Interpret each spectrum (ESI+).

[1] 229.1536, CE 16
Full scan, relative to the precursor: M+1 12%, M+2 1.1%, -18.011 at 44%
229.153 999 C11H21N2O3+ (precursor)
142.085 263 C7H12NO2+ (C4H9NO lost)
114.091 48 C6H12NO+ (C5H9NO2 lost)
124.075 38 C7H10NO+ (C4H11NO2 lost)
114.056 28
210.166 16
170.081 15
115.092 14
126.091 13 C7H12NO+ (C4H9NO2 lost)
188.143 11
Identity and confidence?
Tentatively Tmap, CC(C(=O)N1CCCC1C(=O)[O-])[N+](C)(C)C (C11H20N2O3, [M+H]+). A better scan would help confirm this. Elutes at 4.3 min.
Candidates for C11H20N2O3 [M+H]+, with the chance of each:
- Tmap, CC(C(=O)N1CCCC1C(=O)[O-])[N+](C)(C)C 67%
- other 33%

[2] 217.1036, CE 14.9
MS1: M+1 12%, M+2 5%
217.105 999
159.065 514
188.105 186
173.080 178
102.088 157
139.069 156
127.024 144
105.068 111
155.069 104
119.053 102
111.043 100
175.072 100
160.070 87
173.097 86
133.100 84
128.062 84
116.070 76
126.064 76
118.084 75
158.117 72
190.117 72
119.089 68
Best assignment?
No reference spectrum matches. No confident formula. By mass alone: 133.100 C10H13+. Elutes at 3.9 min.

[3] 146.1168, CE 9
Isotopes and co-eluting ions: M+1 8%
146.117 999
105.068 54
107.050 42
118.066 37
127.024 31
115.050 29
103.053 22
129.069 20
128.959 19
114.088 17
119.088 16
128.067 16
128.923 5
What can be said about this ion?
Best ion formula, uncertain: C7H16NO2+. Elutes at 2.5 min.

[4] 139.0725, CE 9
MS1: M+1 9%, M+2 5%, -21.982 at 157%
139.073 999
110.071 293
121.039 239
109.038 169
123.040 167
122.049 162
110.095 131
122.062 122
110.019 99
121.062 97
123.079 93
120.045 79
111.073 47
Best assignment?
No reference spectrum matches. No confident formula. Neutral losses: H2O to 121.062. By mass alone: 110.071 C5H8N3+, 109.038 C5H5N2O+. Elutes at 2.2 min.

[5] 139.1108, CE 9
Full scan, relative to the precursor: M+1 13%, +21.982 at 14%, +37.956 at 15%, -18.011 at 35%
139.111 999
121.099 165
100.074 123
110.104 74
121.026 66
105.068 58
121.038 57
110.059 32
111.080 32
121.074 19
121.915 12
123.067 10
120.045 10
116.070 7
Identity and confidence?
The ion is C9H15O+. A better scan would help confirm this. Elutes at 4.2 min.

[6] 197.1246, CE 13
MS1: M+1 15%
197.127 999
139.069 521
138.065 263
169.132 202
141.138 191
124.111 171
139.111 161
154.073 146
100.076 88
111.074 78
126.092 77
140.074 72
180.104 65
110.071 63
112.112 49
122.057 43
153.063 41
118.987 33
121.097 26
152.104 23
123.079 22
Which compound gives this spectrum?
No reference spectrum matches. No confident formula. By mass alone: 141.138 C8H17N2+, 138.065 C6H8N3O+, 112.112 C7H14N+. Elutes at 2.8 min.

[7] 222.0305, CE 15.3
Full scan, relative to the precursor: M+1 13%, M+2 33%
180.020 999 C9H7ClNO+ (C2H2O lost)
149.023 321
222.030 165 C11H9ClNO2+ (precursor)
117.055 158
152.025 134 C8H7ClN+ (C3H2O2 lost)
176.024 126
182.017 97
181.022 73
204.018 57
176.141 54
119.048 53 C8H7O+ (C3H2ClNO lost)
207.029 46
143.072 45
153.029 41
Annotation?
Ion C11H9ClNO2+, likely [M+H]+ of C11H8ClNO2; structure open. A better scan would help confirm this. Elutes at 4.4 min.

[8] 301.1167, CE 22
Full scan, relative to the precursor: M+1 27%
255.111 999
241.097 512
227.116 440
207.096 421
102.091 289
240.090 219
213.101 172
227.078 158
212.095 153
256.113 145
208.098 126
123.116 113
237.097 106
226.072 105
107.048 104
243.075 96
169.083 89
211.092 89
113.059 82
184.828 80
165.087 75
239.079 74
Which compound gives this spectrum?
Ion C16H17N2O4+, likely [M+H]+ of C16H16N2O4; structure open. Elutes at 4.9 min.

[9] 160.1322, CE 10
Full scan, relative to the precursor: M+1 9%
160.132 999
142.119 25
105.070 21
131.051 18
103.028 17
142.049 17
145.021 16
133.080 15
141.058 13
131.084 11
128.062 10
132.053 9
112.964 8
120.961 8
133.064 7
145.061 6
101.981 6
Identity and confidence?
The ion is C8H18NO2+. A better scan would help confirm this. Elutes at 4.3 min.

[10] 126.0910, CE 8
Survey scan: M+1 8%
126.091 999 C7H12NO+ (precursor)
109.065 232 C7H9O+ (NH3 lost)
Which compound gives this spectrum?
The ion is C7H12NO+. A better scan would help confirm this. Elutes at 4.6 min.

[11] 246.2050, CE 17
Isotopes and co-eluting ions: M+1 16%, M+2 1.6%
102.091 999 C5H12NO+ (C8H16O2 lost)
246.205 584 C13H28NO3+ (precursor)
188.069 138
103.075 80 C5H11O2+ (C8H17NO lost)
123.116 65 C9H15+ (C4H13NO3 lost)
129.091 59 C7H13O2+ (C6H15NO lost)
146.059 49
Annotation?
Tentatively CC1(C)CC(OCCO)CC(C)(C)N1CCO (C13H27NO3, [M+H]+). Elutes at 4.8 min.
Candidates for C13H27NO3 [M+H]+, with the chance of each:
- CC1(C)CC(OCCO)CC(C)(C)N1CCO 51%
- other 49%

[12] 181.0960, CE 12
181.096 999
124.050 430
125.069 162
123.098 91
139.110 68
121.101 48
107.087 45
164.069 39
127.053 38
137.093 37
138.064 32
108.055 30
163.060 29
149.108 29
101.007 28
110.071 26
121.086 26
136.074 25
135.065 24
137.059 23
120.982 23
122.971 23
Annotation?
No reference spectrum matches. No confident formula. By mass alone: 121.086 C5H13O3+, 110.071 C5H8N3+, 108.055 C5H6N3+. The spectrum may be mixed. Elutes at 2.9 min.

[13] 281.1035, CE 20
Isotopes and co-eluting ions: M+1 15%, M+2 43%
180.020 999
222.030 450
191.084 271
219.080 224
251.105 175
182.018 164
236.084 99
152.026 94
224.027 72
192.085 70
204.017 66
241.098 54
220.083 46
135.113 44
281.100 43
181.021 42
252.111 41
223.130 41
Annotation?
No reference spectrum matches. Formula candidates: C14H18ClN2O2+, score 0.76. If right, neutral C14H17ClN2O2, [M+H]+. Under C14H18ClN2O2+: peaks explained: 241.098 C13H18ClO2+, 222.030 C11H9ClNO2+, 180.020 C9H7ClNO+, 152.026 C8H7ClN+. Neutral losses: C3H9N to 222.030. Elutes at 4.8 min.

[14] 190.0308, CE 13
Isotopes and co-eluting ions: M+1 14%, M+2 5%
137.005 999 C7H5OS+ (C3H3N lost)
109.010 439 C6H5S+ (C4H3NO lost)
190.031 347 C10H8NOS+ (precursor)
135.997 284 C7H4OS+•
162.037 239 C9H8NS+ (CO lost)
130.065 146 C9H8N+ (COS lost)
148.093 99
132.972 86
163.036 82
135.024 81
147.068 72
130.083 70
105.068 70
108.003 65
112.968 61
109.065 57
134.017 55
188.018 55
100.039 50
136.029 47
126.053 46
150.106 46
What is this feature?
The ion is C10H8NOS+. A better scan would help confirm this. Elutes at 2.4 min.
Candidates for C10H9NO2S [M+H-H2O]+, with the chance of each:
- 2-(2-cyanoethylsulfanyl)benzoic acid, N#CCCSc1ccccc1C(=O)O 8%
- 2-(1-cyanoethylsulfanyl)benzoic acid, CC(C#N)Sc1ccccc1C(=O)O 3%
- other 89%

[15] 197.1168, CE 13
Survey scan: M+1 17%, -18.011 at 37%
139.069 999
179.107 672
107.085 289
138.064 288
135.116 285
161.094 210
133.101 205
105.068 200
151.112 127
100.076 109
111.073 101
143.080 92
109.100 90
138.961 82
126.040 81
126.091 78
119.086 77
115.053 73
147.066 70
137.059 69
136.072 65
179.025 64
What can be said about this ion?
The ion is C11H17O3+. A better scan would help confirm this. Elutes at 3.6 min.

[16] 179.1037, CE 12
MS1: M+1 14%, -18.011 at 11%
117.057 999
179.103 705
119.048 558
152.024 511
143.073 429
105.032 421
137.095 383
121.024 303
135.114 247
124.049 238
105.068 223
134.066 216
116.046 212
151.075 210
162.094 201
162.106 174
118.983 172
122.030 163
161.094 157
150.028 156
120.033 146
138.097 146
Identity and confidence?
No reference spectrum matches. No confident formula. Neutral losses: H2O to 161.094, CO2 to 135.114. By mass alone: 137.095 C9H13O+. Elutes at 4.6 min.

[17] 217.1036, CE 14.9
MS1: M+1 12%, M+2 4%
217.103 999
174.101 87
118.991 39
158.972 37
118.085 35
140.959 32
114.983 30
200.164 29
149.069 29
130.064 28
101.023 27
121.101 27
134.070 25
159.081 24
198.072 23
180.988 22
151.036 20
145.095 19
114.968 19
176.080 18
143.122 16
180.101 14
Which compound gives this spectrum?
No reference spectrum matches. No confident formula. By mass alone: 134.070 C7H8N3+. Elutes at 2.8 min.

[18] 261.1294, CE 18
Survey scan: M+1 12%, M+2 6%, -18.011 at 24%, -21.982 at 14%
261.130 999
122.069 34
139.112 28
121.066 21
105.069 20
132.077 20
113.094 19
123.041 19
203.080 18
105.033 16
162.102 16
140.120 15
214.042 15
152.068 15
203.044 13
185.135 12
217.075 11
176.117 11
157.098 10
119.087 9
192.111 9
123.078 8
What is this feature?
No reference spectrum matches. No confident formula. By mass alone: 105.069 C8H9+. Elutes at 4.6 min.

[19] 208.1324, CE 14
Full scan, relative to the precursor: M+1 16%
208.132 999 C12H18NO2+ (precursor)
131.048 511 C9H7O+ (C3H11NO lost)
103.054 389 C8H7+ (C4H11NO2 lost)
107.048 375 C7H7O+ (C5H11NO lost)
132.052 105
149.058 100
151.037 62
133.100 62 C10H13+ (C2H5NO2 lost)
104.057 53
191.125 49
125.069 47
178.075 35
153.071 33
149.091 32
165.128 32
148.944 31
152.104 30
130.028 26
165.068 25
108.050 24
121.099 24
179.124 23
Identity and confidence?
The ion is C12H18NO2+. A better scan would help confirm this. Elutes at 4.4 min.

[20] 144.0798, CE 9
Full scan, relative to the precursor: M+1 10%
144.080 999 C10H10N+ (precursor)
117.069 209 C9H9+ (HCN lost)
118.065 132 C8H8N+ (C2H2 lost)
117.057 120 C8H7N+•
127.052 77
115.054 67 C9H7+ (CH3N lost)
126.089 57
128.061 23 C10H8+•
127.064 22
129.055 20
101.037 15 C8H5+ (C2H5N lost)
116.060 12
103.953 9
Best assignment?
The ion is C10H10N+. A better scan would help confirm this. Elutes at 3.5 min.

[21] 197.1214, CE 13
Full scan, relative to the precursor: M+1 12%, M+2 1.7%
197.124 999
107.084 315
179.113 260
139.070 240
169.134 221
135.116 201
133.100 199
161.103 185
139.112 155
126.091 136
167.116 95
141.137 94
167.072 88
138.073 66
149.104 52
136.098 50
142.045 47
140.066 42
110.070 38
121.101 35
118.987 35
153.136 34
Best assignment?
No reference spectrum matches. No confident formula. By mass alone: 135.116 C10H15+. Elutes at 3.2 min.

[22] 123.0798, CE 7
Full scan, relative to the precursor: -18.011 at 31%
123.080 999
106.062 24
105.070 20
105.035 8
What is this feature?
Ion C8H11O+, likely [M+H]+ of C8H10O; structure open. Elutes at 4.1 min.

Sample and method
Species: Homo sapiens
Instrument: Agilent 6550 QTOF
Method: RPLC positive mode
Material: follicular fluid
Clinical group: unexplained infertility
Sample: fertility status: UI; sample source: Follicular fluid
Data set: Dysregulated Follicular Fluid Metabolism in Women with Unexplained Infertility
